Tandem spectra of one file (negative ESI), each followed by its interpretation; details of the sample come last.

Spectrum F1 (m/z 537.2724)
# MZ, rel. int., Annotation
59.013, 42, 
71.013, 15, 
73.028, 8, 
75.008, 5, 
81.034, 4, 
85.028, 9, 
97.065, 7, 
101.024, 12, 
109.065, 6, 
113.024, 10, 
117.034, 4, C8H5O-
119.050, 6, C8H7O-
127.076, 20, 
145.029, 13, C9H5O2-
163.040, 5, C9H7O3-
165.128, 8, C11H17O-
183.139, 7, C11H19O2-
189.128, 8, C13H17O-
271.207, 20, C19H27O-
289.218, 60, C19H29O2-
290.222, 6, 
315.197, 4, C20H27O3-
333.208, 100, C20H29O4-
334.211, 13, 
357.207, 7, C22H29O4-
Interpretation: Tentative composition C28H41O10-. The call may need more than this one scan. CE 27.5.

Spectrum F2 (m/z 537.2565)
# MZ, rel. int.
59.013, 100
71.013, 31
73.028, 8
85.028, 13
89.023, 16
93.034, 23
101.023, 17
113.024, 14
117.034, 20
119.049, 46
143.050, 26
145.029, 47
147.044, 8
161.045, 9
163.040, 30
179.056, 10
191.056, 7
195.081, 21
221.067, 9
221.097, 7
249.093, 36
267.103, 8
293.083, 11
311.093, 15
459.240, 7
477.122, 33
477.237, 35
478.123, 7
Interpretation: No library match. Candidate ion formulas, none certain: C25H37N4O9- (90% of fragment height). Neutral losses: C2H4O2 to 477.237. CE 27.5.

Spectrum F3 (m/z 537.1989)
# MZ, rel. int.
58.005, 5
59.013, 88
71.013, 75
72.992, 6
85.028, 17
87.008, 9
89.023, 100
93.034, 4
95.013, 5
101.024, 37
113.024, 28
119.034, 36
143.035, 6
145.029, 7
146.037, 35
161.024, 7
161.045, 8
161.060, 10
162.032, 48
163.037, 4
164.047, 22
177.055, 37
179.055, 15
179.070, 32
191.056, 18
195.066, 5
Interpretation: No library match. Candidate ion formulas, none certain: C27H29N4O8- (98% of fragment height). CE 27.5.

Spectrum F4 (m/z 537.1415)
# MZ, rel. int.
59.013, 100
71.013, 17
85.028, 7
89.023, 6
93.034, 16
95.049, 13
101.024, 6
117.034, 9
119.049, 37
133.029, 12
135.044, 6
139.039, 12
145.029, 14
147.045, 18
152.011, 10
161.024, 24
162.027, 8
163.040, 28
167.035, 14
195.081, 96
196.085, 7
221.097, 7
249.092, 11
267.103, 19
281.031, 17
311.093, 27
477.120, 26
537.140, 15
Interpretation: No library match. Candidate ion formulas, none certain: C29H21N4O7- (96% of fragment height). Neutral losses: C2H4O2 to 477.120. CE 27.5.

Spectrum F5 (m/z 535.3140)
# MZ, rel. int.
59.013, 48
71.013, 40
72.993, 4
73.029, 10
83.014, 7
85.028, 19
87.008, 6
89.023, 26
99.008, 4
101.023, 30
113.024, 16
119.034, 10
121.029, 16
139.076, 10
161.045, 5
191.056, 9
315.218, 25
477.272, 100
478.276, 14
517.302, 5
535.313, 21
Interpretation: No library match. Candidate ion formulas, none certain: C27H43N4O7- (93% of fragment height). Low-mass fragments fit 83.014 C4H3O2-, 73.029 C3H5O2-, 71.013 C3H3O2-. CE 27.5.

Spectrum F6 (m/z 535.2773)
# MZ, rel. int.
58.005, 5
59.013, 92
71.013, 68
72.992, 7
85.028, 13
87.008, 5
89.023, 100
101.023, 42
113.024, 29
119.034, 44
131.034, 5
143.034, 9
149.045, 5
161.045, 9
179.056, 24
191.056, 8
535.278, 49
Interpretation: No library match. Candidate ion formulas, none certain: C26H39N4O8- (95% of fragment height). CE 27.5.

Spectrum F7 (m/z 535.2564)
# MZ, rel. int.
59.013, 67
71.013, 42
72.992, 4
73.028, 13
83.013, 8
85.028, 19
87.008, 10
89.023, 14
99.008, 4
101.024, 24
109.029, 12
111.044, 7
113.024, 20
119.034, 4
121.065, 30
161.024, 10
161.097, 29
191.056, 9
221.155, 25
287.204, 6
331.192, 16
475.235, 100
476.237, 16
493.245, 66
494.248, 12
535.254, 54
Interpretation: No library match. Candidate ion formulas, none certain: C29H35N4O6- (89% of fragment height). Neutral losses: C2H4O2 to 475.235. CE 27.5.

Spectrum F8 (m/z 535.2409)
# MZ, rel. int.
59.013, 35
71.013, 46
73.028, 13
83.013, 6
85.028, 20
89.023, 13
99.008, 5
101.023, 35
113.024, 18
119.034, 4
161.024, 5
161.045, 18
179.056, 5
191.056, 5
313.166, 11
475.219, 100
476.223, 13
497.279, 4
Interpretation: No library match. Candidate ion formulas, none certain: C25H35N4O9- (92% of fragment height). Neutral losses: C2H4O2 to 475.219. CE 27.5.

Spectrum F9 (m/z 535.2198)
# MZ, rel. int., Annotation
133.029, 12, C8H5O2-
161.024, 9, C9H5O3-
177.019, 100, C9H5O4-
178.022, 5, 
535.219, 20, precursor
Interpretation: Likely formula C27H36O11 ([M-H]-, ion C27H35O11-). CE 27.5.

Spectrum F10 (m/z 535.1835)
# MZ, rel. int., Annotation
59.013, 16, 
61.987, 7, 
71.013, 7, 
89.023, 9, 
161.024, 4, C9H5O3-
162.032, 90, C9H6O3-•
163.035, 5, 
177.055, 100, C10H9O3-
178.059, 5, 
191.056, 9, C7H11O6-
Interpretation: Tentative composition C26H31O12-. CE 27.5.

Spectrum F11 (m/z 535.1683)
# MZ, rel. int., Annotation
59.013, 7, 
141.019, 7, C6H5O4-
165.055, 9, C9H9O3-
168.006, 8, 
181.050, 25, C9H9O4-
193.050, 11, C10H9O4-
209.046, 37, C10H9O5-
210.053, 30, C10H10O5-•
211.061, 100, C10H11O5-
212.065, 7, 
372.106, 5, 
373.115, 79, C16H21O10-
374.118, 8, 
535.166, 64, precursor
Interpretation: Tentative composition C22H31O15-. CE 27.5.

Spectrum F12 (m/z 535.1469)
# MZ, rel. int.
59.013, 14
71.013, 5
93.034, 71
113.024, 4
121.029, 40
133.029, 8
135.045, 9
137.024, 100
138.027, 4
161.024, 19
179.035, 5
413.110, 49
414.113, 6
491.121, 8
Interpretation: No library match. Candidate ion formulas, none certain: C26H23N4O9- (95% of fragment height). CE 27.5.

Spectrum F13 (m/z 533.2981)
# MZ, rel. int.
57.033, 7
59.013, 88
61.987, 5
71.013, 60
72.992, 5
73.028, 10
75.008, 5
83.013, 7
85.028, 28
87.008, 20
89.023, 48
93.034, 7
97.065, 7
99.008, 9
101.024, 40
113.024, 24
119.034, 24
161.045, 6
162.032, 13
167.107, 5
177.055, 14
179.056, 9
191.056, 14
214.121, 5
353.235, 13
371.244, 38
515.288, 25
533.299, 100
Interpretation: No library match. Candidate ion formulas, none certain: C27H41N4O7- (100% of fragment height). Neutral losses: H2O to 515.288, C6H12O6 to 353.235. CE 27.5.

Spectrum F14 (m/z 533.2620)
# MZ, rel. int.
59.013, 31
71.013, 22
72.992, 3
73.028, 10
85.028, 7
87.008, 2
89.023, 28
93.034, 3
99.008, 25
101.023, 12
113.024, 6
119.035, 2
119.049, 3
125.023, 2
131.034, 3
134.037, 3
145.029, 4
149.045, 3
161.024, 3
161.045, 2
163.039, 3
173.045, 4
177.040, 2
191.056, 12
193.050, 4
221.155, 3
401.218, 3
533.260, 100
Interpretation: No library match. Candidate ion formulas, none certain: C26H37N4O8- (94% of fragment height). CE 27.5.

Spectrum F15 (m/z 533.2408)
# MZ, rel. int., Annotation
59.013, 9, 
132.021, 15, 
133.029, 7, C8H5O2-
134.037, 23, C8H6O2-•
149.060, 6, C9H9O2-
158.037, 7, 
160.016, 74, 
161.020, 4, 
173.060, 7, C11H9O2-
175.040, 82, C10H7O3-
176.043, 5, 
193.050, 20, C10H9O4-
201.019, 5, 
202.027, 7, 
217.051, 22, C12H9O4-
473.219, 4, C26H33O8-
533.240, 100, precursor
Interpretation: Tentative composition C28H37O10-. CE 27.5.

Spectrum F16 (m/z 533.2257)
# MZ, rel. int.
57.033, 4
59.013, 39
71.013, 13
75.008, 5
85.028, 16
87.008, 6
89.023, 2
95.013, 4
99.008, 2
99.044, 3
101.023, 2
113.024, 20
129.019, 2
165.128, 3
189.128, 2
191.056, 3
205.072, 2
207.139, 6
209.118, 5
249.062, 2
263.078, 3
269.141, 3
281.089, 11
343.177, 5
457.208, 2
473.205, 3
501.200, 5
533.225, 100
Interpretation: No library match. Candidate ion formulas, none certain: C25H33N4O9- (100% of fragment height). Neutral losses: CH4O to 501.200. CE 27.5.

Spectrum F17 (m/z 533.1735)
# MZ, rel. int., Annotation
85.028, 8, 
191.056, 100, C7H11O6-
192.059, 4, 
Interpretation: Tentative composition C19H33O17-. CE 27.5.

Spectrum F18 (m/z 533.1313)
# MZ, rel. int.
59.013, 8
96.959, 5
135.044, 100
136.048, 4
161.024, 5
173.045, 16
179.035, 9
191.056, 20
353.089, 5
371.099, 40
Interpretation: Likely formula C25H26O13 ([M-H]-, ion C25H25O13-). CE 27.5.

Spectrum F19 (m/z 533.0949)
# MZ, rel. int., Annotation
59.013, 7, 
78.958, 4, 
227.035, 28, C13H7O4-
229.051, 11, C13H9O4-
255.030, 63, 
256.035, 7, 
257.046, 7, C14H9O5-
284.033, 88, C15H8O6-•
285.041, 100, C15H9O6-
286.045, 9, 
489.105, 52, C23H21O12-
490.109, 9, 
Interpretation: Tentatively UNII-Y21Y84KXUM, O=C(O)CC(=O)OCC1OC(Oc2c(-c3ccc(O)cc3)oc3cc(O)cc(O)c3c2=O)C(O)C(O)C1O or a related isomer (C24H22O14, [M-H]-). Class: Flavonoids. CE 27.5.
Chance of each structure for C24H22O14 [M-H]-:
  UNII-Y21Y84KXUM, O=C(O)CC(=O)OCC1OC(Oc2c(-c3ccc(O)cc3)oc3cc(O)cc(O)c3c2=O)C(O)C(O)C1O 35%
  O=C(O)CC(=O)OC1C(CO)OC(Oc2c(-c3ccc(O)cc3)oc3cc(O)cc(O)c3c2=O)C(O)C1O 8%
  O=C(O)CC(=O)OC1C(O)C(CO)OC(Oc2c(-c3ccc(O)cc3)oc3cc(O)cc(O)c3c2=O)C1O 7%
  none of these 50%

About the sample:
Organism listed for the study: Solidago canadensis
Mass spectrometer: Q Exactive
Study: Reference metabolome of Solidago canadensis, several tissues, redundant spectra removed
